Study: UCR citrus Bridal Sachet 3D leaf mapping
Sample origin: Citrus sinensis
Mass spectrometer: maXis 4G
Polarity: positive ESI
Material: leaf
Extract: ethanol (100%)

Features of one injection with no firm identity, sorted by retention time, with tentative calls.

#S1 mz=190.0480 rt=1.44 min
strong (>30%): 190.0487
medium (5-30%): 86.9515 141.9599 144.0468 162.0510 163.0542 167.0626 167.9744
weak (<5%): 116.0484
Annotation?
Precursor loses C2H2O3 to 116.0484.

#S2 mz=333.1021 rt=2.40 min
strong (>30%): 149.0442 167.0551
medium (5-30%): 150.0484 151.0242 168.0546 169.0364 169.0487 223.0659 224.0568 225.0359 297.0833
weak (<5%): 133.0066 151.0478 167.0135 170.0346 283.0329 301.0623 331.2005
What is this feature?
Likely siloxane background ion.

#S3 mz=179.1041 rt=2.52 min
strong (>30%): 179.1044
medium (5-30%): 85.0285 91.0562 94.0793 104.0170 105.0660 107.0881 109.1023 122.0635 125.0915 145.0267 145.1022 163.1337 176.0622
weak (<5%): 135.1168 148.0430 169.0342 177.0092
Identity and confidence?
No annotation.

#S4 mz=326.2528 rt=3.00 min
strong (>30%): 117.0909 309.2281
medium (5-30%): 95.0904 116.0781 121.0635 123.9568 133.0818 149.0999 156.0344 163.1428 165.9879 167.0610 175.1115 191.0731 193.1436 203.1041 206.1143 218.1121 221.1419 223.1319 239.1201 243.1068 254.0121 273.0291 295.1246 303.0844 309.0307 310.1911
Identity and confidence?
Ion formula C15H36NO6+; adduct and structure open. This scan alone may not settle the call.

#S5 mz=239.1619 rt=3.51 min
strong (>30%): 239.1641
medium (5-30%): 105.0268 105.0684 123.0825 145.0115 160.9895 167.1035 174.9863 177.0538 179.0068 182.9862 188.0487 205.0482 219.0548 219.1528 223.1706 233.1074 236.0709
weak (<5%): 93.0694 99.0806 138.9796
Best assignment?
Not annotated.

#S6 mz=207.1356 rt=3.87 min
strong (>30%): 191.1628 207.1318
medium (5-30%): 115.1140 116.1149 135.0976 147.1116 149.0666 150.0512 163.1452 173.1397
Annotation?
Precursor loses CO2 to 163.1452.

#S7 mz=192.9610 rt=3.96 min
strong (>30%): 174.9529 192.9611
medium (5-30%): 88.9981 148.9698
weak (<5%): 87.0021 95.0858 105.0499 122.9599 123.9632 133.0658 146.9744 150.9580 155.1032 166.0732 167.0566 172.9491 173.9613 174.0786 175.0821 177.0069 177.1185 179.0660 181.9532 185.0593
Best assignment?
Precursor loses CO2 to 148.9698.

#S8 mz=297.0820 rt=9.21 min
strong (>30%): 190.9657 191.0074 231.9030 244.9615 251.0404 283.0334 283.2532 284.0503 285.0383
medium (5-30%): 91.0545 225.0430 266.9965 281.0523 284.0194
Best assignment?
Precursor loses C2H6O to 251.0404.

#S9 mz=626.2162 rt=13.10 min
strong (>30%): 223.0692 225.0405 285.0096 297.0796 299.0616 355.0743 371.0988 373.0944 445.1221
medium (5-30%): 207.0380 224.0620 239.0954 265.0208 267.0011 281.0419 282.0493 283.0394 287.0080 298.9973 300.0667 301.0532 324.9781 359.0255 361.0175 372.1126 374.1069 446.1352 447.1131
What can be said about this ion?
Likely siloxane background ion. This scan alone may not settle the call.
